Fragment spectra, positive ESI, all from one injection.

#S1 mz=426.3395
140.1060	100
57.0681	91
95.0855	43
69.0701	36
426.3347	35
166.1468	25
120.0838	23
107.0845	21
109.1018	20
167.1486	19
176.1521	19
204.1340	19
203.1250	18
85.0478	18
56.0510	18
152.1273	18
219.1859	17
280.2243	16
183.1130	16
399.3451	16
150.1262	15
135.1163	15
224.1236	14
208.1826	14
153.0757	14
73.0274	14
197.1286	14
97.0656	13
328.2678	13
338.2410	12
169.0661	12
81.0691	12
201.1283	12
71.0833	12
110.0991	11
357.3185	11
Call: By mass alone: 109.1018 C8H13+, 97.0656 C6H9O+, 95.0855 C7H11+, 73.0274 C3H5O2+, 69.0701 C5H9+. RT 4.8 min.

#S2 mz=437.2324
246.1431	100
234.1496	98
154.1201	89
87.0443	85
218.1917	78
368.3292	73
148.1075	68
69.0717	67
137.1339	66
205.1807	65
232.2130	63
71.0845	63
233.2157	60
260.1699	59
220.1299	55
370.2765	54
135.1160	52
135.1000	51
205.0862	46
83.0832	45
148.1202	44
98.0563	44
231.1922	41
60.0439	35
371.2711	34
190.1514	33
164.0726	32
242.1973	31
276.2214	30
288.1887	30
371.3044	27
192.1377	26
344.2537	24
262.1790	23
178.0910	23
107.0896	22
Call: By mass alone: 135.1000 C6H15O3+, 87.0443 C4H7O2+, 71.0845 C5H11+, 60.0439 C2H6NO+. RT 4.8 min.

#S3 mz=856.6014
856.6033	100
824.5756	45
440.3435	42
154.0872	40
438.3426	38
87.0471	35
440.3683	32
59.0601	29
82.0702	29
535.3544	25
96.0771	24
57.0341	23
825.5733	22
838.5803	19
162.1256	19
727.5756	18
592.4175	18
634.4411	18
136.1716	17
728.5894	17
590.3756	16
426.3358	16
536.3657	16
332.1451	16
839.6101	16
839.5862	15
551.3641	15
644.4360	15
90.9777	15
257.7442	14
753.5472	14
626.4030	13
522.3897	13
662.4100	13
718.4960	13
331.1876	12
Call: Neutral losses: CH4O to 824.5756. By mass alone: 154.0872 C8H12NO2+, 59.0601 C2H7N2+, 57.0341 C3H5O+. RT 5.0 min.

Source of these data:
Source given for the study: Marine sponges, algae and tunicates
Study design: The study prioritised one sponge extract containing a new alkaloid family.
Preparation in this study: Ethanol extracts partitioned with n-BuOH, analysed by UPLC-QTOF-MS/MS (Agilent 6545); pure compounds run as authentic standards.
Run details: method: UPLC-QTOF MS/MS, Agilent 6545; extract: n-BuOH partition of EtOH extract; material: marine sponge n-BuOH extract
Dataset: Marine Specimens Lab
